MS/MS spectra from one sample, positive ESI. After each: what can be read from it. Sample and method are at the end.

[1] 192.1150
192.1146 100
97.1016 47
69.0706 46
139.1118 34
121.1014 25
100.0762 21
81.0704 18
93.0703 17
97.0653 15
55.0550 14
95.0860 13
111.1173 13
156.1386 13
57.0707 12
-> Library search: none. No formula scored well. Mass differences fit HCl to 156.1386. Low-mass fragments fit 156.1386 C9H18NO+, 139.1118 C9H15O+, 121.1014 C9H13+, 111.1173 C8H15+, 100.0762 C5H10NO+, 97.1016 C7H13+, 97.0653 C6H9O+, 95.0860 C7H11+, 93.0703 C7H9+, 81.0704 C6H9+, 69.0706 C5H9+. It comes off at 7.5 min.

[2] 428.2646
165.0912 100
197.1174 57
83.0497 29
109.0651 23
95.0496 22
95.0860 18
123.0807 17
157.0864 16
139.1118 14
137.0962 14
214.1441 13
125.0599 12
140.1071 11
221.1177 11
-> Likely formula C22H37NO7 ([M+H]+, ion C22H38NO7+). It comes off at 8.3 min.
Peak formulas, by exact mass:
- 221.1177 = C13H17O3+
- 214.1441 = C11H20NO3+
- 197.1174 = C11H17O3+
- 165.0912 = C10H13O2+
- 157.0864 = C8H13O3+
- 140.1071 = C8H14NO+
- 139.1118 = C9H15O+
- 137.0962 = C9H13O+
- 125.0599 = C7H9O2+
- 123.0807 = C8H11O+
- 109.0651 = C7H9O+
- 95.0860 = C7H11+
- 95.0496 = C6H7O+
- 83.0497 = C5H7O+

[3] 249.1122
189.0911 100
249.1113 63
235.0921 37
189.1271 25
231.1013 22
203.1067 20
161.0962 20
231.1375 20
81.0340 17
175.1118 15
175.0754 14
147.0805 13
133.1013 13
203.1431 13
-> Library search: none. No formula scored well. Mass differences fit H2O to 231.1013, CH2O2 to 203.1067, C2H4O2 to 189.0911, C2H2O3 to 175.1118. Low-mass fragments fit 161.0962 C11H13O+, 147.0805 C10H11O+, 133.1013 C10H13+, 81.0340 C5H5O+. It comes off at 7.2 min.

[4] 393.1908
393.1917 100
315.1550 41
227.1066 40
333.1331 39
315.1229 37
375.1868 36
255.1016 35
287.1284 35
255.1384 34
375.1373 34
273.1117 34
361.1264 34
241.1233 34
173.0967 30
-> Ion formula C21H29O7+; adduct and structure open. It comes off at 6.9 min.
Peak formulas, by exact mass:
- 393.1917 = C21H29O7+ (precursor)
- 315.1229 = C18H19O5+ (C3H10O2 lost)
- 287.1284 = C17H19O4+
- 255.1384 = C17H19O2+
- 241.1233 = C16H17O2+
- 227.1066 = C15H15O2+
- 173.0967 = C12H13O+

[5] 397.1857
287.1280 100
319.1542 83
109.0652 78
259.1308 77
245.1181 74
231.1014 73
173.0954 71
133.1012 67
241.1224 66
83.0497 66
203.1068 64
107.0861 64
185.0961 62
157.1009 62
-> Likely formula C20H28O8 ([M+H]+, ion C20H29O8+). It comes off at 7.6 min.
Peak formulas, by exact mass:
- 319.1542 = C18H23O5+ (C2H6O3 lost)
- 287.1280 = C17H19O4+
- 245.1181 = C15H17O3+
- 231.1014 = C14H15O3+
- 203.1068 = C13H15O2+
- 185.0961 = C13H13O+
- 157.1009 = C12H13+
- 133.1012 = C10H13+
- 109.0652 = C7H9O+
- 107.0861 = C8H11+
- 83.0497 = C5H7O+

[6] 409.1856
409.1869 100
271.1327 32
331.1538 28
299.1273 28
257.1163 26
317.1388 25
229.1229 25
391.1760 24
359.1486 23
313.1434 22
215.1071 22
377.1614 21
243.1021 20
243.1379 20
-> Likely formula C21H28O8 ([M+H]+, ion C21H29O8+). It comes off at 7.3 min.
Peak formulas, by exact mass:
- 409.1869 = C21H29O8+ (precursor)
- 391.1760 = C21H27O7+ (H2O lost)
- 377.1614 = C20H25O7+ (CH4O lost)
- 317.1388 = C18H21O5+ (C3H8O3 lost)
- 243.1379 = C16H19O2+
- 243.1021 = C15H15O3+
- 229.1229 = C15H17O2+
- 215.1071 = C14H15O2+

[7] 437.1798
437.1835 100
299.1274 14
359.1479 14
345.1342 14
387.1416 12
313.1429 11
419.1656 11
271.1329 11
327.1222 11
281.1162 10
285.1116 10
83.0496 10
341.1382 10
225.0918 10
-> Ion formula C22H29O9+; adduct and structure open. This scan alone may not settle the call. It comes off at 7.1 min.

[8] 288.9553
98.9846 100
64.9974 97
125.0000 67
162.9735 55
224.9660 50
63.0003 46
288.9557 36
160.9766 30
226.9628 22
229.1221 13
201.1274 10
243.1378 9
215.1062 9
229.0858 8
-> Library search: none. No formula scored well. It comes off at 7.3 min.

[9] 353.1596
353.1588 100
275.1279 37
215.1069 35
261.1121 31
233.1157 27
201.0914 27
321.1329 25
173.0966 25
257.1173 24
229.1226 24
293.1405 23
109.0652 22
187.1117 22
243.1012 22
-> Likely formula C18H24O7 ([M+H]+, ion C18H25O7+). It comes off at 7.1 min.
Peak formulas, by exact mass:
- 353.1588 = C18H25O7+ (precursor)
- 275.1279 = C16H19O4+ (C2H6O3 lost)
- 261.1121 = C15H17O4+ (C3H8O3 lost)
- 257.1173 = C16H17O3+ (C2H8O4 lost)
- 229.1226 = C15H17O2+
- 215.1069 = C14H15O2+
- 201.0914 = C13H13O2+
- 187.1117 = C13H15O+
- 173.0966 = C12H13O+
- 109.0652 = C7H9O+

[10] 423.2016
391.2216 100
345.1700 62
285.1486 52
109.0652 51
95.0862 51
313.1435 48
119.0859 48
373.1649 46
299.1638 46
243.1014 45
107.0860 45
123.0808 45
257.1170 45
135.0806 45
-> Likely formula C22H30O8 ([M+H]+, ion C22H31O8+). It comes off at 8.1 min.
Peak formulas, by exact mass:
- 373.1649 = C21H25O6+ (CH6O2 lost)
- 345.1700 = C20H25O5+ (C2H6O3 lost)
- 285.1486 = C18H21O3+
- 243.1014 = C15H15O3+
- 135.0806 = C9H11O+
- 123.0808 = C8H11O+
- 119.0859 = C9H11+
- 109.0652 = C7H9O+
- 107.0860 = C8H11+
- 95.0862 = C7H11+

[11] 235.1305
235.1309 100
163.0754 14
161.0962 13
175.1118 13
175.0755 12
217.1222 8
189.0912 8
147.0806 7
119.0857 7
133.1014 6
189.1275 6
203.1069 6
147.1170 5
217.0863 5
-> Likely formula C12H20O3 ([M+Na]+, ion C12H20NaO3+). Another ion of the same compound would help confirm this. It comes off at 7.0 min.
Peak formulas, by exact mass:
- 235.1309 = C12H20NaO3+ (precursor)
- 175.1118 = C12H15O+ (H5NaO2 lost)
- 161.0962 = C11H13O+ (CH7NaO2 lost)
- 147.1170 = C11H15+ (CH5NaO3 lost)
- 147.0806 = C10H11O+ (C2H9NaO2 lost)
- 133.1014 = C10H13+
- 119.0857 = C9H11+

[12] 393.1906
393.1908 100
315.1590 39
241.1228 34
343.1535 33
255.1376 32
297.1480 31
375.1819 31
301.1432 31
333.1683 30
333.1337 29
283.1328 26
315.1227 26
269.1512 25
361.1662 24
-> Likely formula C21H28O7 ([M+H]+, ion C21H29O7+). It comes off at 7.6 min.
Peak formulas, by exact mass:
- 393.1908 = C21H29O7+ (precursor)
- 375.1819 = C21H27O6+ (H2O lost)
- 361.1662 = C20H25O6+ (CH4O lost)
- 333.1337 = C18H21O6+ (C3H8O lost)
- 283.1328 = C18H19O3+
- 241.1228 = C16H17O2+

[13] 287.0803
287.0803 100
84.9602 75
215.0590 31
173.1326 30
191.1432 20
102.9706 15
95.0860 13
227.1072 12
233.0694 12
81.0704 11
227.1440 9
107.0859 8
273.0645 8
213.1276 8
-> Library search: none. No formula scored well. Low-mass fragments fit 107.0859 C8H11+, 95.0860 C7H11+, 81.0704 C6H9+. It comes off at 8.0 min.

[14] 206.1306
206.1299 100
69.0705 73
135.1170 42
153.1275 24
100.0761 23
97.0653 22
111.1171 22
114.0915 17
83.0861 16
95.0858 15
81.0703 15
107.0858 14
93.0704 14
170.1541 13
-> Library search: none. No formula scored well. Mass differences fit HCl to 170.1541. Low-mass fragments fit 170.1541 C10H20NO+, 153.1275 C10H17O+, 135.1170 C10H15+, 114.0915 C6H12NO+, 111.1171 C8H15+, 107.0858 C8H11+, 100.0761 C5H10NO+, 97.0653 C6H9O+, 95.0858 C7H11+, 93.0704 C7H9+, 83.0861 C6H11+, 81.0703 C6H9+, 69.0705 C5H9+. It comes off at 8.4 min.

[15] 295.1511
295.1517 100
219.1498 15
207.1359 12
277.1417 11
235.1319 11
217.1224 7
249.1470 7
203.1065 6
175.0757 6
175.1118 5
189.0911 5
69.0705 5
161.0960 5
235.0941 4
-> Best ion formula, uncertain: C14H24NaO5+. Another ion of the same compound would help confirm this. It comes off at 7.5 min.
Peak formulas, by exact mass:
- 295.1517 = C14H24NaO5+ (precursor)
- 277.1417 = C14H22NaO4+ (H2O lost)
- 249.1470 = C13H22NaO3+ (CH2O2 lost)
- 235.1319 = C12H20NaO3+ (C2H4O2 lost)
- 235.0941 = C11H16NaO4+ (C3H8O lost)
- 217.1224 = C14H17O2+ (H7NaO3 lost)
- 207.1359 = C11H20NaO2+ (C3H4O3 lost)
- 203.1065 = C13H15O2+ (CH9NaO3 lost)
- 189.0911 = C12H13O2+
- 175.1118 = C12H15O+
- 175.0757 = C11H11O2+
- 161.0960 = C11H13O+
- 69.0705 = C5H9+

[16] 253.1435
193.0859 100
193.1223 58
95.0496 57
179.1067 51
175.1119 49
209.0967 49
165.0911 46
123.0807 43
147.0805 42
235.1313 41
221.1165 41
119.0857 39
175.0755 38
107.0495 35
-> Likely formula C14H20O4 ([M+H]+, ion C14H21O4+). It comes off at 6.9 min.
Peak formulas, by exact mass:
- 193.1223 = C12H17O2+ (C2H4O2 lost)
- 193.0859 = C11H13O3+ (C3H8O lost)
- 179.1067 = C11H15O2+ (C3H6O2 lost)
- 175.1119 = C12H15O+ (C2H6O3 lost)
- 175.0755 = C11H11O2+ (C3H10O2 lost)
- 165.0911 = C10H13O2+ (C4H8O2 lost)
- 147.0805 = C10H11O+
- 123.0807 = C8H11O+
- 119.0857 = C9H11+
- 107.0495 = C7H7O+
- 95.0496 = C6H7O+

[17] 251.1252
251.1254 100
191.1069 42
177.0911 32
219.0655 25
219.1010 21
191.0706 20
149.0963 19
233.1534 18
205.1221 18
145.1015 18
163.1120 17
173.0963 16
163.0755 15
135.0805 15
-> Likely formula C12H20O4 ([M+Na]+, ion C12H20NaO4+). It comes off at 7.7 min.
Peak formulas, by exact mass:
- 251.1254 = C12H20NaO4+ (precursor)
- 191.1069 = C12H15O2+ (H5NaO2 lost)
- 177.0911 = C11H13O2+ (CH7NaO2 lost)
- 173.0963 = C12H13O+ (H7NaO3 lost)
- 163.1120 = C11H15O+ (CH5NaO3 lost)
- 163.0755 = C10H11O2+ (C2H9NaO2 lost)
- 149.0963 = C10H13O+
- 145.1015 = C11H13+
- 135.0805 = C9H11O+

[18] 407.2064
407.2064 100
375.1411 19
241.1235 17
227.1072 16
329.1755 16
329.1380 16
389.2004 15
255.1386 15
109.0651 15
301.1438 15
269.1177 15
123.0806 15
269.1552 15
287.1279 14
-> Likely formula C22H30O7 ([M+H]+, ion C22H31O7+). It comes off at 8.1 min.
Peak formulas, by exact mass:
- 407.2064 = C22H31O7+ (precursor)
- 329.1755 = C20H25O4+ (C2H6O3 lost)
- 301.1438 = C18H21O4+
- 287.1279 = C17H19O4+
- 269.1552 = C18H21O2+
- 255.1386 = C17H19O2+
- 241.1235 = C16H17O2+
- 227.1072 = C15H15O2+
- 123.0806 = C8H11O+
- 109.0651 = C7H9O+

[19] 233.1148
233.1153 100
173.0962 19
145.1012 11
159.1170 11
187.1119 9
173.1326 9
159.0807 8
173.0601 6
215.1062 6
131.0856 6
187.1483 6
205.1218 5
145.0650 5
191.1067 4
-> Likely formula C12H18O3 ([M+Na]+, ion C12H18NaO3+). It comes off at 7.3 min.
Peak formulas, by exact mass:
- 233.1153 = C12H18NaO3+ (precursor)
- 191.1067 = C12H15O2+ (H3NaO lost)
- 173.0962 = C12H13O+ (H5NaO2 lost)
- 159.1170 = C12H15+ (H3NaO3 lost)
- 159.0807 = C11H11O+ (CH7NaO2 lost)
- 145.1012 = C11H13+ (CH5NaO3 lost)
- 145.0650 = C10H9O+ (C2H9NaO2 lost)
- 131.0856 = C10H11+

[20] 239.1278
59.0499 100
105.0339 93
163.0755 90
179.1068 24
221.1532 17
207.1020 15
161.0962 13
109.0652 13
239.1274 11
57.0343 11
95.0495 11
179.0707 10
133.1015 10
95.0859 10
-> Likely formula C13H18O4 ([M+H]+, ion C13H19O4+). It comes off at 7.4 min.
Peak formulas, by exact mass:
- 239.1274 = C13H19O4+ (precursor)
- 207.1020 = C12H15O3+ (CH4O lost)
- 179.1068 = C11H15O2+ (C2H4O2 lost)
- 179.0707 = C10H11O3+ (C3H8O lost)
- 163.0755 = C10H11O2+ (C3H8O2 lost)
- 161.0962 = C11H13O+ (C2H6O3 lost)
- 133.1015 = C10H13+
- 109.0652 = C7H9O+
- 105.0339 = C7H5O+
- 95.0859 = C7H11+
- 95.0495 = C6H7O+
- 59.0499 = C3H7O+
- 57.0343 = C3H5O+

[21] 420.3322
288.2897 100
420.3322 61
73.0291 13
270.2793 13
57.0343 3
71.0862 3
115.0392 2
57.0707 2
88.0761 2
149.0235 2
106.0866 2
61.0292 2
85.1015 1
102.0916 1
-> Best ion formula, uncertain: C22H46NO6+. It comes off at 8.5 min.
Peak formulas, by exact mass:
- 420.3322 = C22H46NO6+ (precursor)
- 288.2897 = C17H38NO2+
- 270.2793 = C17H36NO+
- 73.0291 = C3H5O2+

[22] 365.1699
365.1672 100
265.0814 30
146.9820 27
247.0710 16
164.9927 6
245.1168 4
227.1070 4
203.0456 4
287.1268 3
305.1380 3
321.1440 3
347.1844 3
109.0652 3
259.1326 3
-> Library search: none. Tentative formulas, best first: C14H31NaO7P+ (score 0.25, explains 68%). Low-mass fragments fit 109.0652 C7H9O+. It comes off at 8.0 min.

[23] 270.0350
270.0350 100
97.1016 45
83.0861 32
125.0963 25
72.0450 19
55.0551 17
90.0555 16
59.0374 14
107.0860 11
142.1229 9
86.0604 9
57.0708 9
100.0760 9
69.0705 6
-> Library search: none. Tentative formulas, best first: C12H13ClNO2S+ (score 0.81, explains 72%). The first would be C12H12ClNO2S as [M+H]+. If C12H13ClNO2S+: assigned ions: 107.0860 C8H11+, 100.0760 C5H10NO+, 90.0555 C3H8NO2+, 86.0604 C4H8NO+, 83.0861 C6H11+, 72.0450 C3H6NO+, 69.0705 C5H9+, 57.0708 C4H9+, 55.0551 C4H7+. It comes off at 7.6 min.

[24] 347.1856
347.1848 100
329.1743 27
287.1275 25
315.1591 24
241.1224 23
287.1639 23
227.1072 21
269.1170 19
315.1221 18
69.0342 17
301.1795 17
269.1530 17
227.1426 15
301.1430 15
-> Ion formula C20H27O5+; adduct and structure open. It comes off at 7.7 min.
Peak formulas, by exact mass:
- 347.1848 = C20H27O5+ (precursor)
- 241.1224 = C16H17O2+
- 227.1072 = C15H15O2+
- 69.0342 = C4H5O+

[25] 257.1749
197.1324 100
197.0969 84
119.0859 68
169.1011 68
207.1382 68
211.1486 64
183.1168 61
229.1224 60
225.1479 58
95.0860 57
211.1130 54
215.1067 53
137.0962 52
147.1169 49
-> Likely formula C14H24O4 ([M+H]+, ion C14H25O4+). This scan alone may not settle the call. It comes off at 8.5 min.
Peak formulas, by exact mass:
- 207.1382 = C13H19O2+ (CH6O2 lost)
- 169.1011 = C13H13+ (CH12O4 lost)
- 147.1169 = C11H15+
- 137.0962 = C9H13O+
- 119.0859 = C9H11+
- 95.0860 = C7H11+

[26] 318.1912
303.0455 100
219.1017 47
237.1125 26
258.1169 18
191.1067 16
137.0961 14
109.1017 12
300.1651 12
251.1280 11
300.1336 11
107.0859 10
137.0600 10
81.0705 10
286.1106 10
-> Likely formula C15H24O6 ([M+NH4]+, ion C15H28NO6+). This scan alone may not settle the call. It comes off at 7.3 min.
Peak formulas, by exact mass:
- 251.1280 = C14H19O4+ (CH9NO2 lost)
- 237.1125 = C13H17O4+ (C2H11NO2 lost)
- 219.1017 = C13H15O3+ (C2H13NO3 lost)
- 191.1067 = C12H15O2+
- 137.0961 = C9H13O+
- 137.0600 = C8H9O2+
- 109.1017 = C8H13+
- 107.0859 = C8H11+
- 81.0705 = C6H9+

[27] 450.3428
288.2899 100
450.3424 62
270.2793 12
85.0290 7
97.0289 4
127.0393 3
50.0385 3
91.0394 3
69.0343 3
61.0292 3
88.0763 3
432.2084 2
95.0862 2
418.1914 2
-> Likely formula C23H47NO7 ([M+H]+, ion C23H48NO7+). It comes off at 8.2 min.
Peak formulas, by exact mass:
- 450.3424 = C23H48NO7+ (precursor)
- 288.2899 = C17H38NO2+
- 270.2793 = C17H36NO+
- 85.0290 = C4H5O2+

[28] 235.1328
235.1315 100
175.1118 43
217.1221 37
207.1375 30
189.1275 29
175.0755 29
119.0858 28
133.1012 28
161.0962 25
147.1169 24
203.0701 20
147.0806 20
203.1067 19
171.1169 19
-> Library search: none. No formula scored well. Mass differences fit H2O to 217.1221, CO to 207.1375, CH2O2 to 189.1275, C2H4O2 to 175.1118. Low-mass fragments fit 161.0962 C11H13O+, 147.1169 C11H15+, 147.0806 C10H11O+, 133.1012 C10H13+, 119.0858 C9H11+. It comes off at 7.8 min.

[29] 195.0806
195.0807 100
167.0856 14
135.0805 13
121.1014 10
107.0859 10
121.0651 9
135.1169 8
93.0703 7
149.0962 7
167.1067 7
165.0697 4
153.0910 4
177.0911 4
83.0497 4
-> Best ion formula, uncertain: C14H11O+. It comes off at 8.0 min.

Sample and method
Source given for the study: environmental samples
Preparation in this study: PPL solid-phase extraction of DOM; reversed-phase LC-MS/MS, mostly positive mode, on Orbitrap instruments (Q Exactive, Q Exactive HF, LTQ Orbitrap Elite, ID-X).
Method: laboratory 7
Extract: PPL solid-phase extraction
Material: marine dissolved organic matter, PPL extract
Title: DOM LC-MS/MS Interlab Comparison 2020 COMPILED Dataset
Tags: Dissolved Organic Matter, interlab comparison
